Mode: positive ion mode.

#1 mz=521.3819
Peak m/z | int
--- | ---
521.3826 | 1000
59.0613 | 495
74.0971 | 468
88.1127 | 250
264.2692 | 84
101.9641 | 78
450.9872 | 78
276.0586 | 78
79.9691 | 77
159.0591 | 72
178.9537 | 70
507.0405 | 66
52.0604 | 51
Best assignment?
Ion formula C29H54NaO6+; adduct and structure open. A better scan would help confirm this. Some main peaks are unassigned, so the spectrum may be mixed. Observed at 712 s.

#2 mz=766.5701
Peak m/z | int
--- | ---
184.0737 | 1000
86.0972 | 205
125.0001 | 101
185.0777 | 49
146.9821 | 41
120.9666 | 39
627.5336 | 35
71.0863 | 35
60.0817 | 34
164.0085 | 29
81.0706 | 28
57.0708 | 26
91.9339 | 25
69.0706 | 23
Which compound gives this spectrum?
Main product ions: 184.0737 C5H15NO4P+, 125.0001 C2H6O4P+, 86.0972 C5H12N+. Ion formula probably C44H81NO7P+. Observed at 823 s.

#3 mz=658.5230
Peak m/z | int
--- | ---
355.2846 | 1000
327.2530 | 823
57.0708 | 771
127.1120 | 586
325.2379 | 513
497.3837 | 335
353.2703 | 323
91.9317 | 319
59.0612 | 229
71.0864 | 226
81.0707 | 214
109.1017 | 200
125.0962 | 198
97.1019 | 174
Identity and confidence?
Ranked ion formulas (unconfirmed): C37H72NO8+ 0.42. By mass alone: 71.0864 C5H11+, 59.0612 C2H7N2+, 57.0708 C4H9+. Observed at 732 s.

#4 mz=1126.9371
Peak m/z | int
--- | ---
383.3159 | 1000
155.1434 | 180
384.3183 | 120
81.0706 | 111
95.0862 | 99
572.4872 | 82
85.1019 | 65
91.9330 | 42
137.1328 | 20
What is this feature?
Ion formula probably C66H128NO12+. Observed at 780 s.

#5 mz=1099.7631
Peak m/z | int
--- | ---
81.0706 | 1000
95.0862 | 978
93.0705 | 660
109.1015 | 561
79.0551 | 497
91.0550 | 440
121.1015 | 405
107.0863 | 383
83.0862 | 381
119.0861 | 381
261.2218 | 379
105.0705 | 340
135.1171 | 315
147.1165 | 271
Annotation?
By mass alone: 95.0862 C7H11+, 93.0705 C7H9+, 81.0706 C6H9+. Observed at 851 s.

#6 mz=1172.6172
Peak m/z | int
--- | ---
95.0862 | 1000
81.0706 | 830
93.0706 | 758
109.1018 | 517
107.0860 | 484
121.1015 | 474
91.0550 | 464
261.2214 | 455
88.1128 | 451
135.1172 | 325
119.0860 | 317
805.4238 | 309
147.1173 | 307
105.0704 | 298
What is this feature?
By mass alone: 95.0862 C7H11+, 93.0706 C7H9+, 81.0706 C6H9+. Observed at 866 s.

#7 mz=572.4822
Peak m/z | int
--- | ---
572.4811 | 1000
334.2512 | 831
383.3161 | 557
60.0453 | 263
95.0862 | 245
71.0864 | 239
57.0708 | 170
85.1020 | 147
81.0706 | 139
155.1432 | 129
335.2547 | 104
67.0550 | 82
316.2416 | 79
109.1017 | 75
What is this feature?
Ion formula probably C35H67KNO2+. Another ion of the same compound would help confirm this. Observed at 812 s.

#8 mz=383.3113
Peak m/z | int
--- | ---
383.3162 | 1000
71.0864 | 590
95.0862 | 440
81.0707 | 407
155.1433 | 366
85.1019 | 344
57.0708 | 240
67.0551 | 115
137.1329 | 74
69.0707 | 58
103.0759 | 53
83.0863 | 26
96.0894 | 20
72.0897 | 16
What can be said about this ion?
Ion formula probably C23H43O4+. Observed at 740 s.

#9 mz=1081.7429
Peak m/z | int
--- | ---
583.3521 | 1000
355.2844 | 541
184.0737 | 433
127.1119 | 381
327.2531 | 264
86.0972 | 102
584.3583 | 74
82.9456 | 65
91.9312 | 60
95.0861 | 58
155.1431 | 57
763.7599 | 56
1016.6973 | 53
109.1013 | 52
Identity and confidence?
By mass alone: 95.0861 C7H11+, 86.0972 C5H12N+. Observed at 640 s.

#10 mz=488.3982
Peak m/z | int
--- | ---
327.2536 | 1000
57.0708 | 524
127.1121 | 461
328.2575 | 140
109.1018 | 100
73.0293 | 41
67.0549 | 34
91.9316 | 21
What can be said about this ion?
Assigned ions: 327.2536 C19H35O4+, 57.0708 C4H9+. Ion formula probably C27H54NO6+. Observed at 798 s.

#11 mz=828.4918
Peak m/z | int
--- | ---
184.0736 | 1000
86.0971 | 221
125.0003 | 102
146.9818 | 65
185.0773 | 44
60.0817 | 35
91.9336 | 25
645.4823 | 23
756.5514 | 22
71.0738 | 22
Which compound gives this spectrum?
Ion formula probably C45H76KNO8P+. Observed at 720 s.

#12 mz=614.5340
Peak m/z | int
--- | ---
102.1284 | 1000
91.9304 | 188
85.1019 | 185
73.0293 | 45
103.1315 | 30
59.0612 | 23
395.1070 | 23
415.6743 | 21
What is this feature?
Assigned ions: 102.1284 C6H16N+, 85.1019 C6H13+. Ion formula probably C36H72NO6+. Observed at 707 s.

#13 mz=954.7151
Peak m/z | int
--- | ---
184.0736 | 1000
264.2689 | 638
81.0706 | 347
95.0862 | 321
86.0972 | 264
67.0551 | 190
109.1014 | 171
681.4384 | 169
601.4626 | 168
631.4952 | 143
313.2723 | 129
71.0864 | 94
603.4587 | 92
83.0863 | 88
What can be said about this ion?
By mass alone: 95.0862 C7H11+, 86.0972 C5H12N+, 81.0706 C6H9+. Observed at 832 s.

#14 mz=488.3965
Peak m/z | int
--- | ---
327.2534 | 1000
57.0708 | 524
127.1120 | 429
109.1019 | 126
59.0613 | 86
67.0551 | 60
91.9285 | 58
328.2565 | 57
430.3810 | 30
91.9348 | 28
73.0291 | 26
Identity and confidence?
Assigned ions: 327.2534 C19H35O4+, 57.0708 C4H9+. Ion formula probably C27H54NO6+. Observed at 766 s.

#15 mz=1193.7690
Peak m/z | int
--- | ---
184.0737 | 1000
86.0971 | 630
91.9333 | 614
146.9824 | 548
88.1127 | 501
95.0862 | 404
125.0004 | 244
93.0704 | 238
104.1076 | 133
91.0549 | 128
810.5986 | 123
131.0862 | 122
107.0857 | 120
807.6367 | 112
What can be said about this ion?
By mass alone: 95.0862 C7H11+, 88.1127 C5H14N+, 86.0971 C5H12N+. Observed at 828 s.

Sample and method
Species: Homo sapiens
Instrument: Q-Exactive
Preparation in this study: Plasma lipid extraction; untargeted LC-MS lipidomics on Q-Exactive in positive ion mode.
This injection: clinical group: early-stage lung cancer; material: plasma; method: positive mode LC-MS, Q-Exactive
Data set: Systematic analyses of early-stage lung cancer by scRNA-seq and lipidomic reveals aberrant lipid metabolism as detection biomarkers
